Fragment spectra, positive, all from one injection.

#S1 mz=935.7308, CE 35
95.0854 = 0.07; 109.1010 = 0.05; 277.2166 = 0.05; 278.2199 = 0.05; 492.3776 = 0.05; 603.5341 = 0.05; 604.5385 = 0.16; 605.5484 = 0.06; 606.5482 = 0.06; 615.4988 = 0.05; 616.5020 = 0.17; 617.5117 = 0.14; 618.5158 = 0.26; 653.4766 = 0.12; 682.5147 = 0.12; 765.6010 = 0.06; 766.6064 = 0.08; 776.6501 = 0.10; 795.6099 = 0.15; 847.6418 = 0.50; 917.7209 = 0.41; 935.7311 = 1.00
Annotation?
Tentative composition C57H100NaO8+. The spectrum may be mixed. Retention 607 s.
Peaks:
  95.0854: C7H11+
  109.1010: C8H13+
  277.2166: C18H29O2+
  615.4988: C39H67O5+
  766.6064: C47H83NaO6+•
  847.6418: C52H88NaO7+
  917.7209: C57H98NaO7+
  935.7311: C57H100NaO8+ (precursor)

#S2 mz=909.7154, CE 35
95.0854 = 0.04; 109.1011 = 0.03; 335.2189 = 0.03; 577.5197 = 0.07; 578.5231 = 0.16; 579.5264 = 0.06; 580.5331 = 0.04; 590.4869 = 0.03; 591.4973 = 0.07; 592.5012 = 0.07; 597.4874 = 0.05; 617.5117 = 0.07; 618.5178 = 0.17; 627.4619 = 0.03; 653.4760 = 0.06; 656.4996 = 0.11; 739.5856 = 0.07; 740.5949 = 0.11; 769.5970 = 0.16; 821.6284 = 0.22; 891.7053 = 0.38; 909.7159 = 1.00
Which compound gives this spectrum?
Tentative composition C55H98NaO8+. Retention 607 s.
Peaks:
  95.0854: C7H11+
  109.1011: C8H13+
  335.2189: C18H32NaO4+
  577.5197: C37H69O4+
  653.4760: C39H66NaO6+
  821.6284: C50H86NaO7+
  891.7053: C55H96NaO7+
  909.7159: C55H98NaO8+ (precursor)

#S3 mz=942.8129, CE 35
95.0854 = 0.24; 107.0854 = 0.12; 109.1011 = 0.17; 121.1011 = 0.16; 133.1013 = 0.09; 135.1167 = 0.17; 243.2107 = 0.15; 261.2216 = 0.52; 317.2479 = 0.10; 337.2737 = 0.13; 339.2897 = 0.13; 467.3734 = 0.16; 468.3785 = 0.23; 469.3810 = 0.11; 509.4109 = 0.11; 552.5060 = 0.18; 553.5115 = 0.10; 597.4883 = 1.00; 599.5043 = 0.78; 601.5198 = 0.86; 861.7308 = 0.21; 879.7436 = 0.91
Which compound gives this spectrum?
C59H108NO7+; most likely C59H104O7 as [M+NH4]+. No structure assigned. Retention 607 s.
Peaks:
  95.0854: C7H11+
  107.0854: C8H11+
  109.1011: C8H13+
  243.2107: C18H27+
  261.2216: C18H29O+
  317.2479: C21H33O2+
  337.2737: C21H37O3+
  339.2897: C21H39O3+
  467.3734: C28H51O5+
  597.4883: C39H65O4+
  599.5043: C39H67O4+
  601.5198: C39H69O4+
  861.7308: C57H97O5+
  879.7436: C57H99O6+

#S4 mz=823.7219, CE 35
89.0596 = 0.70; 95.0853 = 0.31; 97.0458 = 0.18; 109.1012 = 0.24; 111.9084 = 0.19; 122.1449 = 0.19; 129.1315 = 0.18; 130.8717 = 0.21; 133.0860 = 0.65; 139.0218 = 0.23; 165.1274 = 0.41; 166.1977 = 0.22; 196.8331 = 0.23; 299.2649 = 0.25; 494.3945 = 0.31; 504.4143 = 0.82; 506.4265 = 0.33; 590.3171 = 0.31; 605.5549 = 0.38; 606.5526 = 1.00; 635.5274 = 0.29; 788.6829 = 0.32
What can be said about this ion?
Tentative composition C50H96NO7+. The selected precursor is its M+1 isotope peak. The spectrum may be mixed. Retention 604 s.

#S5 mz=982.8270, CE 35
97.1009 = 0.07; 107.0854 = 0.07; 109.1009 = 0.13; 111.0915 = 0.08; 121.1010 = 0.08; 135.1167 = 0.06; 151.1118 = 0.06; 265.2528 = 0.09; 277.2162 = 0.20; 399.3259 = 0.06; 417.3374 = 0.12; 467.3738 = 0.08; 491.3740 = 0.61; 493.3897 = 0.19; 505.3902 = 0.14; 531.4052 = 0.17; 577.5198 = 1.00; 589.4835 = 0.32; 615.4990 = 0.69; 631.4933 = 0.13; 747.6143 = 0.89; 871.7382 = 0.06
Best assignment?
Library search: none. No confident formula. By mass alone: 151.1118 C10H15O+, 111.0915 C6H11N2+, 109.1009 C8H13+, 107.0854 C8H11+, 97.1009 C7H13+. Retention 606 s.

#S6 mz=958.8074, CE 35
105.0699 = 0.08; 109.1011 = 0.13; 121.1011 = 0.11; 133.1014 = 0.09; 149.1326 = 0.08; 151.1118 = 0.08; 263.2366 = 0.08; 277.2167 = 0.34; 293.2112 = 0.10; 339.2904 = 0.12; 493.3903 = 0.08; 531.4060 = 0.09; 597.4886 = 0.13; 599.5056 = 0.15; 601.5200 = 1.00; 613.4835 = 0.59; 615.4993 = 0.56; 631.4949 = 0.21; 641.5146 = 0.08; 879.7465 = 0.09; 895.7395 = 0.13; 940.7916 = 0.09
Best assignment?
C59H108NO8+; most likely C59H104O8 as [M+NH4]+. No structure assigned. Retention 608 s.
Peaks:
  105.0699: C8H9+
  109.1011: C8H13+
  149.1326: C11H17+
  151.1118: C10H15O+
  263.2366: C18H31O+
  277.2167: C18H29O2+
  293.2112: C18H29O3+
  339.2904: C21H39O3+
  493.3903: C30H53O5+
  531.4060: C33H55O5+
  597.4886: C39H65O4+
  599.5056: C39H67O4+
  601.5200: C39H69O4+
  613.4835: C39H65O5+
  615.4993: C39H67O5+
  631.4949: C39H67O6+
  641.5146: C41H69O5+
  879.7465: C57H99O6+
  895.7395: C57H99O7+

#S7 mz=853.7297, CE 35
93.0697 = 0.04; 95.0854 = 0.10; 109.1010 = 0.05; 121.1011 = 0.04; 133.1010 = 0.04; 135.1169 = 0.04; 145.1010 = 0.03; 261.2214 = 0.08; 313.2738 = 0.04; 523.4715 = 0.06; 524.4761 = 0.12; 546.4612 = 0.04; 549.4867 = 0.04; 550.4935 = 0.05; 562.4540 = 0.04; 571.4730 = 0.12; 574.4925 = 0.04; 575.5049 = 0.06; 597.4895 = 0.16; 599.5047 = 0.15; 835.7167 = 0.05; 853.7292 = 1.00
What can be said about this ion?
Tentative composition C55H97O6+. Retention 608 s.
Peaks:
  93.0697: C7H9+
  95.0854: C7H11+
  109.1010: C8H13+
  145.1010: C11H13+
  261.2214: C18H29O+
  313.2738: C19H37O3+
  523.4715: C33H63O4+
  549.4867: C35H65O4+
  571.4730: C37H63O4+
  575.5049: C37H67O4+
  597.4895: C39H65O4+
  599.5047: C39H67O4+
  835.7167: C55H95O5+
  853.7292: C55H97O6+ (precursor)

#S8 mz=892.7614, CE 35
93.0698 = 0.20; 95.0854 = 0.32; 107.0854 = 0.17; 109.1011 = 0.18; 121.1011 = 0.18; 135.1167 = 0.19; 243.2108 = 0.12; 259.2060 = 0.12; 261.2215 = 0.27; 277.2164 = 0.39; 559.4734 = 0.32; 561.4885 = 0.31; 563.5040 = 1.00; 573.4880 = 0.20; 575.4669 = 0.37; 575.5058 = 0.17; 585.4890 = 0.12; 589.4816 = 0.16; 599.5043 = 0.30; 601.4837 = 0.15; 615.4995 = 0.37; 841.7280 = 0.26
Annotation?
C54H102NO8+; most likely C54H98O8 as [M+NH4]+. No structure assigned. Class: Glycerolipids. Retention 609 s.
Peaks:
  93.0698: C7H9+
  95.0854: C7H11+
  107.0854: C8H11+
  109.1011: C8H13+
  243.2108: C18H27+
  259.2060: C18H27O+
  261.2215: C18H29O+
  277.2164: C18H29O2+
  559.4734: C36H63O4+
  561.4885: C36H65O4+
  563.5040: C36H67O4+
  573.4880: C37H65O4+
  575.4669: C36H63O5+
  575.5058: C37H67O4+
  589.4816: C37H65O5+

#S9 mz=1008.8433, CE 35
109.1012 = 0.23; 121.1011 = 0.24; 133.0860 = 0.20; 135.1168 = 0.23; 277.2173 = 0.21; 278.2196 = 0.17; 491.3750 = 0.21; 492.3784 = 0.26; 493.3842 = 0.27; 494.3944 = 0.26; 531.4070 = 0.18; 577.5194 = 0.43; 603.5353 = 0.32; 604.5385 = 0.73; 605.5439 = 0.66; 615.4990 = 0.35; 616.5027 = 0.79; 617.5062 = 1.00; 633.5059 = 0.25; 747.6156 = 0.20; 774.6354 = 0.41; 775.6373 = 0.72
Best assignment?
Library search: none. No confident formula. By mass alone: 109.1012 C8H13+. Retention 606 s.

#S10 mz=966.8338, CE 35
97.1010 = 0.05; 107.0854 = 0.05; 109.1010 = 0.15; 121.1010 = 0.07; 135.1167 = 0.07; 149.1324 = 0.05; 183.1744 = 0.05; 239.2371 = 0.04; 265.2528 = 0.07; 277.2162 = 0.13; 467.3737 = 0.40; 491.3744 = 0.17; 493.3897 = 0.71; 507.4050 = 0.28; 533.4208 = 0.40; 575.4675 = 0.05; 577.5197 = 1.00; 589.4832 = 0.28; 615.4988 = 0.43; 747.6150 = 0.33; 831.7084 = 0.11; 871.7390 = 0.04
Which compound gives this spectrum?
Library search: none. No confident formula. By mass alone: 109.1010 C8H13+. Retention 609 s.

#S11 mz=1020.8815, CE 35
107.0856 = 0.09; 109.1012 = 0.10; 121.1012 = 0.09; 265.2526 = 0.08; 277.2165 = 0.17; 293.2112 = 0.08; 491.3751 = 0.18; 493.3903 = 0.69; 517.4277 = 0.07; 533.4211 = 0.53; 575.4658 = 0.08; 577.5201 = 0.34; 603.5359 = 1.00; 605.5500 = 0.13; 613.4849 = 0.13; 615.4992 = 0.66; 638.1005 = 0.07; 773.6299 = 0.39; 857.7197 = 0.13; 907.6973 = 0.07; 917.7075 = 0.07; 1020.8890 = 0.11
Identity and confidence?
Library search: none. No confident formula. By mass alone: 109.1012 C8H13+, 107.0856 C8H11+. Retention 608 s.

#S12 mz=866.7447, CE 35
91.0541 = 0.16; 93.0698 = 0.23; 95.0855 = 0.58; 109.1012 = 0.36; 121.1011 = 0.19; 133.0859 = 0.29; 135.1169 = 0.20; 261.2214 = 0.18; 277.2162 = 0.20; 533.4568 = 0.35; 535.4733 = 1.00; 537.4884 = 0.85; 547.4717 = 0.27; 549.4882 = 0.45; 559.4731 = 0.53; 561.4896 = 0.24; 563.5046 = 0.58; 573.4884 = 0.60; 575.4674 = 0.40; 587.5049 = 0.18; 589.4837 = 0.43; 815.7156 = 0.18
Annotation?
Tentative composition C52H100NO8+. The spectrum may be mixed. Retention 607 s.
Peaks:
  91.0541: C7H7+
  93.0698: C7H9+
  95.0855: C7H11+
  109.1012: C8H13+
  261.2214: C18H29O+
  277.2162: C18H29O2+
  533.4568: C34H61O4+
  535.4733: C34H63O4+
  537.4884: C34H65O4+
  547.4717: C35H63O4+
  549.4882: C35H65O4+
  561.4896: C36H65O4+
  563.5046: C36H67O4+

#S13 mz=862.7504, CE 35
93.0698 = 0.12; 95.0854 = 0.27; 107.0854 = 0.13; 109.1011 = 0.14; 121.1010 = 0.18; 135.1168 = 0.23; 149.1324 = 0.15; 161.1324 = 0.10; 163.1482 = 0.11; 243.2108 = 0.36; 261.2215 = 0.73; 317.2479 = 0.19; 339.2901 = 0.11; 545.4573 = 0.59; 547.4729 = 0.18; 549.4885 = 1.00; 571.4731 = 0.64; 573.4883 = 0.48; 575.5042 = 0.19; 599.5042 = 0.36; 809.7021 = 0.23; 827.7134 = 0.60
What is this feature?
C53H100NO7+; most likely C53H96O7 as [M+NH4]+. No structure assigned. Retention 609 s.
Peaks:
  93.0698: C7H9+
  95.0854: C7H11+
  107.0854: C8H11+
  109.1011: C8H13+
  149.1324: C11H17+
  161.1324: C12H17+
  163.1482: C12H19+
  243.2108: C18H27+
  261.2215: C18H29O+
  317.2479: C21H33O2+
  339.2901: C21H39O3+
  545.4573: C35H61O4+
  547.4729: C35H63O4+
  549.4885: C35H65O4+
  573.4883: C37H65O4+
  575.5042: C37H67O4+
  809.7021: C53H93O5+
  827.7134: C53H95O6+

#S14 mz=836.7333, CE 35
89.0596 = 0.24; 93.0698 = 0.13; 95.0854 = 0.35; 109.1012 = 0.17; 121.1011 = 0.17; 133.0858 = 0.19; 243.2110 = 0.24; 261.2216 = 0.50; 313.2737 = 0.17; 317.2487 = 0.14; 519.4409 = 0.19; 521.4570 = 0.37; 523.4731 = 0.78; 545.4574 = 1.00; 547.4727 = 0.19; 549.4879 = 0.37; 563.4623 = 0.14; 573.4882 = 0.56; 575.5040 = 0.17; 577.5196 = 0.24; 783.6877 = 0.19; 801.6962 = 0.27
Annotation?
Ion formula C51H98NO7+; adduct and structure open. The spectrum may be mixed. Retention 608 s.
Peaks:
  93.0698: C7H9+
  95.0854: C7H11+
  109.1012: C8H13+
  243.2110: C18H27+
  261.2216: C18H29O+
  313.2737: C19H37O3+
  317.2487: C21H33O2+
  519.4409: C33H59O4+
  521.4570: C33H61O4+
  523.4731: C33H63O4+
  547.4727: C35H63O4+
  549.4879: C35H65O4+
  575.5040: C37H67O4+
  577.5196: C37H69O4+
  783.6877: C51H91O5+
  801.6962: C51H93O6+

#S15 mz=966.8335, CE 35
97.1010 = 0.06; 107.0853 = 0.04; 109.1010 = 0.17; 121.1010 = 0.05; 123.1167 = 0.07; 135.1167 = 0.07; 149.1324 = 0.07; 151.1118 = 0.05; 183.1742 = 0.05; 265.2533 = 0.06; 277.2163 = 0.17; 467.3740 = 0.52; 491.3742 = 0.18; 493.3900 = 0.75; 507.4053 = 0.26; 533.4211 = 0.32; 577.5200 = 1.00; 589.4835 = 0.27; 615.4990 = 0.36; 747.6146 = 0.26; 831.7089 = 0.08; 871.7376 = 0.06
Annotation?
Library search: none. No confident formula. By mass alone: 149.1324 C11H17+, 123.1167 C9H15+, 109.1010 C8H13+, 97.1010 C7H13+. Retention 606 s.

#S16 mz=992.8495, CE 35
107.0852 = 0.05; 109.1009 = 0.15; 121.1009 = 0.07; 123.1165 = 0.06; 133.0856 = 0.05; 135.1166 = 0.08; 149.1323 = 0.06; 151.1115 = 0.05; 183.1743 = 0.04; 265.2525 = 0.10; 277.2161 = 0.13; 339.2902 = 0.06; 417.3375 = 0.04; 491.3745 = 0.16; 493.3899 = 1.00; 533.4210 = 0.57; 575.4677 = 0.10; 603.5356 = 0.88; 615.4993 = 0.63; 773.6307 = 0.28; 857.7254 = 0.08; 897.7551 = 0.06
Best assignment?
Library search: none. No confident formula. By mass alone: 149.1323 C11H17+, 123.1165 C9H15+, 109.1009 C8H13+. Retention 606 s.

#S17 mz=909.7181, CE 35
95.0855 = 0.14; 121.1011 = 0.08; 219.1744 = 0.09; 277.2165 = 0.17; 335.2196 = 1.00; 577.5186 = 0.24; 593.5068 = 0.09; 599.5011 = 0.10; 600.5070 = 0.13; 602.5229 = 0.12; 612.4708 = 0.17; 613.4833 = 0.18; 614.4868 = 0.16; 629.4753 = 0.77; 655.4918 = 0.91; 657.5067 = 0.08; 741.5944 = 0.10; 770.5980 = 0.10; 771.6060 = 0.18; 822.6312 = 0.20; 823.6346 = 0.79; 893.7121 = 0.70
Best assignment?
Tentative composition C55H98NaO8+. Retention 604 s.
Peaks:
  95.0855: C7H11+
  219.1744: C15H23O+
  277.2165: C18H29O2+
  335.2196: C18H32NaO4+
  612.4708: C37H65NaO5+•
  613.4833: C39H65O5+
  614.4868: C37H67NaO5+•
  822.6312: C50H87NaO7+•

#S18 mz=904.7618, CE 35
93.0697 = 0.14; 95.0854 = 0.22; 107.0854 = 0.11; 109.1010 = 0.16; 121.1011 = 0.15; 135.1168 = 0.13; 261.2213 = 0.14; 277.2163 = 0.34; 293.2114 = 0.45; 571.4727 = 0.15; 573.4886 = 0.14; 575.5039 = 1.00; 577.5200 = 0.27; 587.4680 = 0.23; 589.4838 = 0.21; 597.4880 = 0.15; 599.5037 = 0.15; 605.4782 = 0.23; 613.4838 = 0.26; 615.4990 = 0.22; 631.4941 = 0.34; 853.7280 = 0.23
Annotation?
Tentative composition C55H102NO8+. Retention 608 s.
Peaks:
  93.0697: C7H9+
  95.0854: C7H11+
  107.0854: C8H11+
  109.1010: C8H13+
  261.2213: C18H29O+
  277.2163: C18H29O2+
  293.2114: C18H29O3+
  571.4727: C37H63O4+
  573.4886: C37H65O4+
  575.5039: C37H67O4+
  577.5200: C37H69O4+
  587.4680: C37H63O5+
  589.4838: C37H65O5+
  599.5037: C39H67O4+
  605.4782: C37H65O6+
  615.4990: C39H67O5+
  631.4941: C39H67O6+

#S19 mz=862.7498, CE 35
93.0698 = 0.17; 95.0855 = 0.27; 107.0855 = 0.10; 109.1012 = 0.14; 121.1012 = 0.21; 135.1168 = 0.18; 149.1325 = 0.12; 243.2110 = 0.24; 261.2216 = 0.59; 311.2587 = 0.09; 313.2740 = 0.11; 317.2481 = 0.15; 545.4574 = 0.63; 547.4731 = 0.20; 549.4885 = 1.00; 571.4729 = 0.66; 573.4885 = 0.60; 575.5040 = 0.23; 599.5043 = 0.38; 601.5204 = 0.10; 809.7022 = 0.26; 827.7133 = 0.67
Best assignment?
C53H100NO7+; most likely C53H96O7 as [M+NH4]+. No structure assigned. Retention 606 s.
Peaks:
  93.0698: C7H9+
  95.0855: C7H11+
  107.0855: C8H11+
  109.1012: C8H13+
  149.1325: C11H17+
  243.2110: C18H27+
  261.2216: C18H29O+
  311.2587: C19H35O3+
  313.2740: C19H37O3+
  317.2481: C21H33O2+
  545.4574: C35H61O4+
  547.4731: C35H63O4+
  549.4885: C35H65O4+
  573.4885: C37H65O4+
  575.5040: C37H67O4+
  601.5204: C39H69O4+
  809.7022: C53H93O5+
  827.7133: C53H95O6+

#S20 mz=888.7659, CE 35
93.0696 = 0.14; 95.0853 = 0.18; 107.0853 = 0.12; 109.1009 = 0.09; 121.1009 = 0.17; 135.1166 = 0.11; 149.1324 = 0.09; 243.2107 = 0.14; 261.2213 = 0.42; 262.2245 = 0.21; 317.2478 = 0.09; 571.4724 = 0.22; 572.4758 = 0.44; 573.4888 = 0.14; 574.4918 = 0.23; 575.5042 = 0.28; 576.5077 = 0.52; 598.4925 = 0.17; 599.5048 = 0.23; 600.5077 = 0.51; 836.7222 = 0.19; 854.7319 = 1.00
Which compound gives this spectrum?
Tentative composition C55H102NO7+. Retention 604 s.
Peaks:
  93.0696: C7H9+
  95.0853: C7H11+
  107.0853: C8H11+
  109.1009: C8H13+
  149.1324: C11H17+
  243.2107: C18H27+
  261.2213: C18H29O+
  317.2478: C21H33O2+
  571.4724: C37H63O4+
  573.4888: C37H65O4+
  575.5042: C37H67O4+
  599.5048: C39H67O4+
  836.7222: C55H96O5+•
  854.7319: C55H98O6+•

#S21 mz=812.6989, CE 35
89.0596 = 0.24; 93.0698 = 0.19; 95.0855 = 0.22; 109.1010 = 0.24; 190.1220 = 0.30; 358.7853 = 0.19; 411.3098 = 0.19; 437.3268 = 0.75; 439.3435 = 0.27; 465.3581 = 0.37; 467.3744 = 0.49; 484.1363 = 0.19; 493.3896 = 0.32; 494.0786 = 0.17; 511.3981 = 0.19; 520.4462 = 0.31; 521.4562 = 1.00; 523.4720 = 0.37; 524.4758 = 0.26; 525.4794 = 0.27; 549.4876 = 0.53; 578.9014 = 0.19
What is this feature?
A weak lead: HexCer 42:0;O3, C48H95NO9, [M+H-H2O]+. This scan alone may not settle the call. Retention 604 s.
Peaks:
  93.0698: C7H9+
  95.0855: C7H11+
  109.1010: C8H13+
  190.1220: C12H16NO+
  411.3098: C24H43O5+
  437.3268: C26H45O5+
  439.3435: C26H47O5+
  467.3744: C28H51O5+
  511.3981: C30H55O6+
  520.4462: C33H60O4+•
  521.4562: C33H61O4+
  523.4720: C33H63O4+
  549.4876: C35H65O4+

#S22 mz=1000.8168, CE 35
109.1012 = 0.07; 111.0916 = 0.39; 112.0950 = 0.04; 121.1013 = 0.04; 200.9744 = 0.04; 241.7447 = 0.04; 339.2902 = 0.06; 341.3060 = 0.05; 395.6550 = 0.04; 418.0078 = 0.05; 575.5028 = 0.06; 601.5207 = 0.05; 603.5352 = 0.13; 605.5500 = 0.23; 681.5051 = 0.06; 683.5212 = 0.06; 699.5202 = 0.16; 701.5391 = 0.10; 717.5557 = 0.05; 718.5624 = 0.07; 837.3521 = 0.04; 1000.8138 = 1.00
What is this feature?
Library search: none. No confident formula. By mass alone: 111.0916 C6H11N2+, 109.1012 C8H13+. Retention 607 s.

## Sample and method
Sample origin: Homo sapiens
MS platform: Obitrap ID-X Tribrid
Time: 2-10 days (fresh, pre-placement)
Decomposition stage: Fresh
Clinical group: deceased body donor
Method: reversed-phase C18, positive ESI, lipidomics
Material: tibial bone
Study: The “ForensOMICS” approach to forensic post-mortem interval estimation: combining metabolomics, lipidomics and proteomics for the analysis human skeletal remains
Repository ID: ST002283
